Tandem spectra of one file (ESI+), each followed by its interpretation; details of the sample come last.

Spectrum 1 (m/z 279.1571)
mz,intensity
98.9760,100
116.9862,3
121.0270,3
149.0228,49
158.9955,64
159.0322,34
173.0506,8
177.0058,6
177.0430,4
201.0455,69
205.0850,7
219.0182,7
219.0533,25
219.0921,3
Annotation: Probably not a sample metabolite as such: calcium adduct ion, CaC10H27N2O4+. Retention 4.2 min.

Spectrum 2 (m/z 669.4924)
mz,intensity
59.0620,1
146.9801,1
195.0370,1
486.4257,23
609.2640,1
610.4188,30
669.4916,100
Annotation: Neutral losses: C3H9N to 610.4188. Tentatively the lipid SM 30:1;O2 (C35H71N2O6P, [M+Na]+). Retention 4.4 min.

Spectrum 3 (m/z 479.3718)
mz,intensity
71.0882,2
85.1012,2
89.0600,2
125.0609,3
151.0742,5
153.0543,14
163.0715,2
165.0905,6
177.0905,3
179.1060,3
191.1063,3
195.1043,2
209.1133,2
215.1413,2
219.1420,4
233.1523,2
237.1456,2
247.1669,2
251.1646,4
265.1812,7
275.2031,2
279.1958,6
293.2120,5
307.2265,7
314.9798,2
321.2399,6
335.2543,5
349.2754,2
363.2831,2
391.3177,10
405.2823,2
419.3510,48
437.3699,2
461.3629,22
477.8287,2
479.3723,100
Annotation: Neutral losses: H2O to 461.3629, C2H4O2 to 419.3510. Peaks explained: 461.3629 C29H49O4+, 419.3510 C27H47O3+, 153.0543 C8H9O3+. Likely formula C29H50O5 ([M+H]+, ion C29H51O5+). Retention 4.3 min.

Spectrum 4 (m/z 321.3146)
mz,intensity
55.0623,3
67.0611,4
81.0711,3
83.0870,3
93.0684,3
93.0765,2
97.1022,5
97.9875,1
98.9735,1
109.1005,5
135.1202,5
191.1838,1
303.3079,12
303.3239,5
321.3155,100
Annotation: The ion is C22H41O+. Another ion of the same compound would help confirm this. Retention 4.6 min.

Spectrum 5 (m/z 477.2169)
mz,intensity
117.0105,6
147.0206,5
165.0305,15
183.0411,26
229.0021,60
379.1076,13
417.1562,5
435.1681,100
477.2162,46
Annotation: Fragments: 435.1681 C19H33O7P2+, 229.0021 C5H11O6P2+, 165.0305 C5H10O4P+. Ion formula probably C22H39O7P2+. Class: Benzene and substituted derivatives. Retention 4.0 min.

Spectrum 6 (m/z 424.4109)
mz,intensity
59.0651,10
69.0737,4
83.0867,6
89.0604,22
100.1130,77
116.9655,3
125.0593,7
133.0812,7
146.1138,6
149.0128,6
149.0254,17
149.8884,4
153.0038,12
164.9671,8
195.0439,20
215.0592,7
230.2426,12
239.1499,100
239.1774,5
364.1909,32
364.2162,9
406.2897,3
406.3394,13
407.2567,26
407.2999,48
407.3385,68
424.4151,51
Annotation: Small ions: 100.1130 C6H14N+, 89.0604 C4H9O2+, 83.0867 C6H11+. Retention 4.2 min.

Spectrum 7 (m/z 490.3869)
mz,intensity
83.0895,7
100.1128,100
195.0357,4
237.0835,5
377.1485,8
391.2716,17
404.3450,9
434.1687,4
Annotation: Ion formula probably C30H52NO4+. Class: Steroids and steroid derivatives. Retention 4.2 min.

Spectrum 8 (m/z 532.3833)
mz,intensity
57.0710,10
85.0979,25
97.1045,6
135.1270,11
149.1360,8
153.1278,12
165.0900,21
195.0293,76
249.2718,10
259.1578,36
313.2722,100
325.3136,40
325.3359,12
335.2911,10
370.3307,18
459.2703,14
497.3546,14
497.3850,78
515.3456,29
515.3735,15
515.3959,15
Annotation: Neutral losses: C6H10O5 to 370.3307. Small ions: 57.0710 C4H9+. Retention 4.2 min.

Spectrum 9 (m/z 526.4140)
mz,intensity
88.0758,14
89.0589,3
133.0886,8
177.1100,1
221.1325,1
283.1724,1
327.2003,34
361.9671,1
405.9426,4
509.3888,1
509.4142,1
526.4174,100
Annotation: Small ions: 89.0589 C4H9O2+, 88.0758 C4H10NO+. Retention 4.1 min.

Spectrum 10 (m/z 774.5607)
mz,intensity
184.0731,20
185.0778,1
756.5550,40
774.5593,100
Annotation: Neutral losses: H2O to 756.5550. Fragments: 756.5550 C42H79NO8P+, 184.0731 C5H15NO4P+. Tentatively the lipid PC 34:2;O (C42H80NO9P, [M+H]+). Retention 4.5 min.

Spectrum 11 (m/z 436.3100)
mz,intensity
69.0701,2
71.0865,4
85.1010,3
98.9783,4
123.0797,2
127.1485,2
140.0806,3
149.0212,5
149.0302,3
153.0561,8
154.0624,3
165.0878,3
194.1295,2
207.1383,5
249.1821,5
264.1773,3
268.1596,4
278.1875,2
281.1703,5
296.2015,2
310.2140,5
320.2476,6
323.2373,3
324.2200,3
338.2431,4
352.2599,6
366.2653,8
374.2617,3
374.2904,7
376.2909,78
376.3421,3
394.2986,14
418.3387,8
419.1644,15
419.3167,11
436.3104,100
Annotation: Neutral losses: C2H4O2 to 376.2909. Small ions: 71.0865 C5H11+. Retention 4.6 min.

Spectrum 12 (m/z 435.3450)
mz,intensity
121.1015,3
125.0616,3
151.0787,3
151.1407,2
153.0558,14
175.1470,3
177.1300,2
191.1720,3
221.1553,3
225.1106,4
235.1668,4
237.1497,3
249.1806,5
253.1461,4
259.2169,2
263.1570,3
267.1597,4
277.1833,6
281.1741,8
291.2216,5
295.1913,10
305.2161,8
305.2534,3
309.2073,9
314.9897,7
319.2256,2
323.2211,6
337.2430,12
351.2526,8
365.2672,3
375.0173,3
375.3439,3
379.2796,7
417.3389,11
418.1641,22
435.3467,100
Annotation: Ion formula probably C27H47O4+. This scan alone may not settle the call. Retention 4.6 min.

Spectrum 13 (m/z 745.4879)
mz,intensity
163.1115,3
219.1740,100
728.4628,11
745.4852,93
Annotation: Neutral losses: NH3 to 728.4628. [M+NH4]+ of C44H61N3O6; best candidate, uncertain: CC(C)(C)c1cc(Cn2c(=O)n(Cc3cc(C(C)(C)C)c(O)c(C(C)(C)C)c3)c(=O)n(Cc3cc(C(C)(C)C)c(O)c(C(C)(C)C)c3)c2=O)ccc1O. Class: Benzene and substituted derivatives. Retention 4.3 min.
Structure candidates for C44H61N3O6 [M+NH4]+, most likely first: 0.67 CC(C)(C)c1cc(Cn2c(=O)n(Cc3cc(C(C)(C)C)c(O)c(C(C)(C)C)c3)c(=O)n(Cc3cc(C(C)(C)C)c(O)c(C(C)(C)C)c3)c2=O)ccc1O; 0.33 something else

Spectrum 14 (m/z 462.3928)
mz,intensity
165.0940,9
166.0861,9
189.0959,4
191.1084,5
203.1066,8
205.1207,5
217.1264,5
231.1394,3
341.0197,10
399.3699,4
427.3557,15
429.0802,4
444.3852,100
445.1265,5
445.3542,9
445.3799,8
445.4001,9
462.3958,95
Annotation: Neutral losses: H2O to 444.3852, H2O + NH3 to 427.3557. Ion formula probably C29H52NO3+. Retention 4.2 min.

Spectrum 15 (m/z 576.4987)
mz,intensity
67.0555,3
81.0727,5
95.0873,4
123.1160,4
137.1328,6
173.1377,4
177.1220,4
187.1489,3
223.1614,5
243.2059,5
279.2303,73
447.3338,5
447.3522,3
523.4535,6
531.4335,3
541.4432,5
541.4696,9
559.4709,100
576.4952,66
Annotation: Ion formula probably C36H66NO4+. The call may need more than this one scan. Retention 4.1 min.

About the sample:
Species: Homo sapiens
Study design: Plasma from patients with treatment-resistant depression undergoing electroconvulsive therapy was profiled by untargeted LC-MS. Samples were taken before the first ECT treatment and about 3 weeks later, before the tenth treatment, to look for biomarkers of treatment response.
This injection: treatment: electroconvulsive therapy; method: QTOF positive mode; time: about 3 weeks, before tenth ECT; clinical group: treatment-resistant depression; material: blood plasma
Dataset: Metabolomics Workbench ST000775 - GNPS - Michigan Biomarkers for Refractory Depression (Bluebird) metabolomics pilot study
Tags: Metabolomics Workbench, ST000775, MS analysis
